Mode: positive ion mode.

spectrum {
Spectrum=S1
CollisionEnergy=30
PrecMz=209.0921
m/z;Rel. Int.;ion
209.0936;999;C10H13N2O3+ (precursor)
70.0656;230;C4H8N+
123.0641;144;
191.0829;129;C10H11N2O2+ (loss of H2O)
123.0925;102;C7H11N2+ (loss of C3H2O3)
139.0512;100;C6H7N2O2+ (loss of C4H6O)
122.0608;89;C7H8NO+ (loss of C3H5NO2)
181.0985;66;C9H13N2O2+ (loss of CO)
71.0496;66;C4H7O+
114.0921;65;
84.0813;55;C5H10N+
87.0446;47;C4H7O2+
125.0434;42;
137.1082;41;C8H13N2+ (loss of C2O3)
}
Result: Ion C10H13N2O3+, likely [M+H]+ of C10H12N2O3; structure open.

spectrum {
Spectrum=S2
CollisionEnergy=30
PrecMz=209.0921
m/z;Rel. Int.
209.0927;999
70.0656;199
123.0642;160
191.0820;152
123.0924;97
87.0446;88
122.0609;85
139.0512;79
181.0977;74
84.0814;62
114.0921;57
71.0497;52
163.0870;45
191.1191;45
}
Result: Precursor loses H2O to 191.0820, CO to 181.0977, CH2O2 to 163.0870, C3H2O3 to 123.0924. By mass alone: 139.0512 C6H7N2O2+, 123.0924 C7H11N2+, 122.0609 C7H8NO+, 114.0921 C6H12NO+, 87.0446 C4H7O2+, 84.0814 C5H10N+, 71.0497 C4H7O+, 70.0656 C4H8N+. Commonly read as 84.0814 (lysine or pipecolate immonium), 70.0656 (proline immonium), though other structures fit. Formula: undetermined. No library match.

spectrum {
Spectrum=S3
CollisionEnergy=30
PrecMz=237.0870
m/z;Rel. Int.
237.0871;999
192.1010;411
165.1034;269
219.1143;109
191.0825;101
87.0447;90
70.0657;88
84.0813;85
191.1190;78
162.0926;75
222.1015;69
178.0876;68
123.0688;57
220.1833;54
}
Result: Ion formula probably C11H13N2O4+. The call may need more than this one scan.

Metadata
Acquired on: Thermo Orbitrap Exploris 480
Run details: material: feces; extract: 50% methanol, C18 solid phase extraction; clinical group: healthy control; condition: Control; chromatography: Reversed phase; CORTECS UPLC T3 (50 x 2.1mm, 1.6um); sample source: Fecal sample
Study: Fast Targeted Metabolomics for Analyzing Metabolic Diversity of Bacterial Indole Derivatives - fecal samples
